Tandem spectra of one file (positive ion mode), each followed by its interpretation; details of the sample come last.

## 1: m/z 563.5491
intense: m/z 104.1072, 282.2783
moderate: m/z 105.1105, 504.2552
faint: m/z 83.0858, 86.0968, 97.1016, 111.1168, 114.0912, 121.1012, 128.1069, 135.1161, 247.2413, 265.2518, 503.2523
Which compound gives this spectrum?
Best ion formula, uncertain: C36H71N2O2+. The spectrum may be mixed. RT 178 s. CE 25.

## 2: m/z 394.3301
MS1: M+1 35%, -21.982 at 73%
intense: m/z 86.0968 [C5H12N+], 132.1017 [C6H14NO2+]
faint: m/z 81.0702 [C6H9+], 95.0858 [C7H11+], 263.2359, 348.3254 [C23H42NO+ loss of CH2O2]
Which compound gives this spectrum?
A weak lead: FA 18:2 amide of leucine, C24H43NO3, [M+H]+. (p = 0.65). RT 179 s. CE 25.

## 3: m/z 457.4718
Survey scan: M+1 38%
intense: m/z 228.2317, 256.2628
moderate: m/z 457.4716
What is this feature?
Tentative formulas, best first: C28H61N2O2+, score 0.42. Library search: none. RT 187 s. CE 25.

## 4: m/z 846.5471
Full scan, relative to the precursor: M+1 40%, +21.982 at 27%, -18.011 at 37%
intense: m/z 184.0729 [C5H15NO4P+]
faint: m/z 86.0969 [C5H12N+], 341.3039, 758.4603 [C39H69NO11P+ loss of C5H12O], 846.5452 [precursor]
Which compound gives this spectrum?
Best ion formula, uncertain: C44H81NO12P+. This ion alone may not settle the call. (p = 0.62). RT 195 s. CE 25.

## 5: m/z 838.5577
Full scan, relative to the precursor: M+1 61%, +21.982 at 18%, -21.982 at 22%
intense: m/z 184.0730 [C5H15NO4P+]
faint: m/z 86.0968 [C5H12N+], 802.5361 [C46H77NO8P+ loss of 2 H2O]
Best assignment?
Ion C46H81NO10P+, likely [M+H]+ of C46H80NO10P; structure open. Class: Glycerophospholipids. (p = 0.88). RT 195 s. CE 25.

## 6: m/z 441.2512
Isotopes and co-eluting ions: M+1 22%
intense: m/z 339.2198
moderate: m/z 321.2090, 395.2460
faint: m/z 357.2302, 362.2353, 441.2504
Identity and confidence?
Neutral losses: CH2O2 to 395.2460. Tentative formulas, best first: C22H38N2O5P+, score 0.15. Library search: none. RT 197 s. CE 25.

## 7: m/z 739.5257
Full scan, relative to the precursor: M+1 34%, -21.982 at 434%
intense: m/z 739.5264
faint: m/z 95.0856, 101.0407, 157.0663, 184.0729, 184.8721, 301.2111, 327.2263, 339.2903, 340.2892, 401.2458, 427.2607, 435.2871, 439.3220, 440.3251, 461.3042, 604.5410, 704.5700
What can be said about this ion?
Small ions: 95.0856 C7H11+. No confident formula. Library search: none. RT 197 s. CE 25.

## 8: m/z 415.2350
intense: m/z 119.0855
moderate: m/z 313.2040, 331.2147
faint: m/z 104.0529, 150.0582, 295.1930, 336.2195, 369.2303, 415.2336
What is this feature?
Small ions: 119.0855 C9H11+. Tentative formulas, best first: C25H32N2NaO2+, score 0.13. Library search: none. The spectrum may be mixed. RT 198 s. CE 25.

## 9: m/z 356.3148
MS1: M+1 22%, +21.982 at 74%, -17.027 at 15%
intense: m/z 118.0863 [C5H12NO2+], 338.3408
faint: m/z 83.0858, 95.0860 [C7H11+], 109.1013
Which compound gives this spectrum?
[M+H]+ of C21H41NO3; probably N-Palmitoyl valine, CCCCCCCCCCCCCCCC(=O)NC(C(=O)O)C(C)C or a near isomer. Class: Carboxylic acids and derivatives. (p = 0.73). RT 198 s. CE 25.
Chance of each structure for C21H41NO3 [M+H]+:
N-Palmitoyl valine, CCCCCCCCCCCCCCCC(=O)NC(C(=O)O)C(C)C, p=0.29
something else, p=0.71

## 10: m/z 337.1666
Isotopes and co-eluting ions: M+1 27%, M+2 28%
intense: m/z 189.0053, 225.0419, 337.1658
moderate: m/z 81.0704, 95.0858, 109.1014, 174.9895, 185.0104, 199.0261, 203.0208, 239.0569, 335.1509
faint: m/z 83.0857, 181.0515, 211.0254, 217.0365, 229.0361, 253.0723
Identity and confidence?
Reads as metal adduct ion. (p = 0.52). RT 199 s. CE 25.

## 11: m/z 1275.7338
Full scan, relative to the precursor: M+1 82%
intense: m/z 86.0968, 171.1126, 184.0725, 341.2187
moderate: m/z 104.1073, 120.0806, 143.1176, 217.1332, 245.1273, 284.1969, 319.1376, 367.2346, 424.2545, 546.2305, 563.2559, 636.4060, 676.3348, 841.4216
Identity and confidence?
Small ions: 120.0806 C8H10N+, 104.1073 C5H14NO+, 86.0968 C5H12N+. Possible markers: 120.0806 (phenylalanine immonium), 104.1073 (choline). No confident formula. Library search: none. RT 200 s. CE 25.

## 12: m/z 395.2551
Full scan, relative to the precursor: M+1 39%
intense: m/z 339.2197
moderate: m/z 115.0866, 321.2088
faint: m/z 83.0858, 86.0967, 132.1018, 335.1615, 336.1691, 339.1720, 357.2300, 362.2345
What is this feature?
Best ion formula, uncertain: C24H36NaO3+. This ion alone may not settle the call. Some main peaks are unassigned, so the spectrum may be mixed. RT 200 s. CE 25.

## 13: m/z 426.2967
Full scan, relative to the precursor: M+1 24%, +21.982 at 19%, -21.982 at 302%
intense: m/z 426.2975 [precursor]
faint: m/z 85.0288 [C4H5O2+], 142.0622 [C8H9NNa+], 188.0679 [C9H11NNaO2+], 301.2236, 355.2624, 373.2723 [C22H38NaO3+ loss of C3H3N]
Best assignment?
[M+Na]+ of C25H41NO3; probably Phe-C16:0, CCCCCCCCCCCCCCCC(=O)NC(Cc1ccccc1)C(=O)O or a near isomer. Class: Carboxylic acids and derivatives. This ion alone may not settle the call. (p = 0.83). RT 201 s. CE 25.

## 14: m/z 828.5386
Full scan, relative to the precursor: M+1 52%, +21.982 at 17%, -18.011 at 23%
intense: m/z 184.0730 [C5H15NO4P+]
moderate: m/z 645.4830, 828.5375 [precursor]
faint: m/z 86.0968 [C5H12N+], 146.9814, 313.2726, 769.4734, 810.5277
Best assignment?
Ion C44H79NO11P+, likely [M+H]+ of C44H78NO11P; structure open. A better scan would help confirm this. (p = 0.74). RT 202 s. CE 25.
Chance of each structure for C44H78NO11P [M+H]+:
CCCCCC=CCC1C(=CC2OC2CCCC(=O)OC(COC(=O)CCCCCCCCCCCCCCC)COP(=O)([O-])OCC[N+](C)(C)C)C(=O)CC1O, p=0.30
CCCCCCC=CCCCCCCCC(=O)OCC(COP(=O)([O-])OCC[N+](C)(C)C)OC(=O)CCCC=CCC1C(O)CC(=O)C1C=CC(O)CCCCC, p=0.03
CCCCCCC=CCCCCCCCC(=O)OC(COC(=O)CCCC=CCC1C(O)CC(=O)C1C=CC(O)CCCCC)COP(=O)([O-])OCC[N+](C)(C)C, p=0.03
something else, p=0.64

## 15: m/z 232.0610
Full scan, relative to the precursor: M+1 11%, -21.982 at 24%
intense: m/z 232.0608 [precursor]
faint: m/z 116.9724, 144.9926 [C3H6NaO3S+ loss of C4H9NO], 159.0058, 159.0915, 161.0222, 186.1120, 189.0166, 190.1260, 208.9549, 214.1064, 226.9638
Annotation?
[M+Na]+ of C7H15NO4S; best candidate, uncertain: 3[N-Morpholino]propane sulfonic acid, O=S(=O)(O)CCCN1CCOCC1. This spectrum alone may not be enough to confirm it. (p = 0.65). RT 206 s. CE 25.
Chance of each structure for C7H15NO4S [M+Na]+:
3[N-Morpholino]propane sulfonic acid, O=S(=O)(O)CCCN1CCOCC1, p=0.65
something else, p=0.35

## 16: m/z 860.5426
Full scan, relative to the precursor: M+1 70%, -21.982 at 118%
intense: m/z 677.4734
moderate: m/z 184.0729, 801.4647, 860.5345 [precursor]
faint: m/z 86.0968 [C5H12N+], 146.9812, 719.4819
Annotation?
Likely the lipid PC 38:6;O2 (C46H80NO10P, [M+Na]+). (p = 0.74). RT 209 s. CE 25.

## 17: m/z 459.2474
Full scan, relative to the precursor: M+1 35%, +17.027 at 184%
intense: m/z 459.2470 [precursor]
moderate: m/z 146.9814 [C2H5NaO4P+], 313.2726
faint: m/z 119.0852 [C9H11+], 176.9919 [C3H7NaO5P+], 415.2216 [C19H37NaO6P+ loss of C2H4O]
Which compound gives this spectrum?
Tentatively C=COP(=O)(O)OCC(O)COC(=O)CCCCCCCCCCCCCCC or a related isomer (C21H41O7P, [M+Na]+). Class: Glycerophospholipids. (p = 0.51). RT 209 s. CE 25.
Chance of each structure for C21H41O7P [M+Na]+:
C=COP(=O)(O)OCC(O)COC(=O)CCCCCCCCCCCCCCC, p=0.25
CCCCCCCCCCCCCCCC(=O)OCC(O)COP1(=O)OCCO1 (in silico), p=0.10
something else, p=0.65

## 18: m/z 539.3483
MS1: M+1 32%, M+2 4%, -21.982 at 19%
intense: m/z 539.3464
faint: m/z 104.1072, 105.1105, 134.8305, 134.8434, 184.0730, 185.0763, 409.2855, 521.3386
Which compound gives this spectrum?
Neutral losses: H2O to 521.3386. Small ions: 104.1072 C5H14NO+. Possible markers: 104.1072 (choline). No confident formula. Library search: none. RT 209 s. CE 25.

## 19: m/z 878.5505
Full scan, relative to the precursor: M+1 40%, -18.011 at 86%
intense: m/z 695.4835, 819.4744
moderate: m/z 184.0728, 577.5179, 579.5308 [C35H72NaO4+], 605.5543, 878.5428 [precursor]
faint: m/z 86.0968 [C5H12N+], 95.0858 [C7H11+], 293.2104, 578.5225, 604.5334
What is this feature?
Best ion formula, uncertain: C46H82NNaO11P+. This ion alone may not settle the call. (p = 0.54). RT 211 s. CE 25.

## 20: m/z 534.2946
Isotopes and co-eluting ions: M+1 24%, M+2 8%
intense: m/z 104.1072 [C5H14NO+]
moderate: m/z 475.2206, 534.2934 [precursor]
faint: m/z 86.0968 [C5H12N+]
Identity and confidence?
Likely the lipid LPC 16:0 (C24H50NO7P, [M+K]+). (p = 0.82). RT 212 s. CE 25.

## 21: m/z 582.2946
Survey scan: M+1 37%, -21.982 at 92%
intense: m/z 104.1073 [C5H14NO+], 162.9552 [C2H5KO4P+], 523.2219 [C25H41KO7P+ loss of C3H9N]
moderate: m/z 86.0969 [C5H12N+], 184.0730
faint: m/z 297.7473, 301.2343, 387.4623, 397.2427, 524.3694, 538.4393
Which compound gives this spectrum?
Ion C28H50KNO7P+, likely [M+K]+ of C28H50NO7P; structure open. (p = 0.72). RT 213 s. CE 25.

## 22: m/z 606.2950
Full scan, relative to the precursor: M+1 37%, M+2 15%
intense: m/z 104.1071 [C5H14NO+], 162.9553 [C2H5KO4P+], 547.2203
moderate: m/z 86.0969 [C5H12N+], 184.0728, 547.3343, 606.2938 [precursor]
faint: m/z 123.0409, 168.0476, 301.2310
What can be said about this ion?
Ion formula C30H50KNO7P+; adduct and structure open. Class: Glycerophospholipids. This ion alone may not settle the call. (p = 0.92). RT 214 s. CE 25.

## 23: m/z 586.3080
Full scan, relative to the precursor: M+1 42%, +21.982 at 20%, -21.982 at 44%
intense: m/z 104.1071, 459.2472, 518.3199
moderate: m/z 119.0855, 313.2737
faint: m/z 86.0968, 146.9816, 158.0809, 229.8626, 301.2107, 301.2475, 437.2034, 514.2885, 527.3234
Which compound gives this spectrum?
Small ions: 119.0855 C9H11+, 104.1071 C5H14NO+, 86.0968 C5H12N+. Possible markers: 104.1071 (choline). No confident formula. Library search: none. RT 214 s. CE 25.

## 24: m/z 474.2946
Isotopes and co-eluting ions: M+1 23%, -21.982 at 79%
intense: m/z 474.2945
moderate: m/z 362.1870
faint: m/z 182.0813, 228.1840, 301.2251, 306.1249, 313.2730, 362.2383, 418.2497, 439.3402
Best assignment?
No confident formula. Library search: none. RT 214 s. CE 25.

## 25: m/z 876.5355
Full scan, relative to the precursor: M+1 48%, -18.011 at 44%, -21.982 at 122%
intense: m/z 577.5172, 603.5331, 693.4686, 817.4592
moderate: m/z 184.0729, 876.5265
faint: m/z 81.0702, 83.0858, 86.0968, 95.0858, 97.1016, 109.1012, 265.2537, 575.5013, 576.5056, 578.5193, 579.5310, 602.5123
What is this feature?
Small ions: 109.1012 C8H13+, 95.0858 C7H11+, 86.0968 C5H12N+, 81.0702 C6H9+. No confident formula. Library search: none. RT 219 s. CE 25.

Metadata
Source: Mus musculus
Acquired on: Thermo Q Exactive Plus Orbitrap
Method: positive mode, reversed phase C18
Genotype: wild type
Treatment: 24 h fasting, no NAC
Material: liver
Sample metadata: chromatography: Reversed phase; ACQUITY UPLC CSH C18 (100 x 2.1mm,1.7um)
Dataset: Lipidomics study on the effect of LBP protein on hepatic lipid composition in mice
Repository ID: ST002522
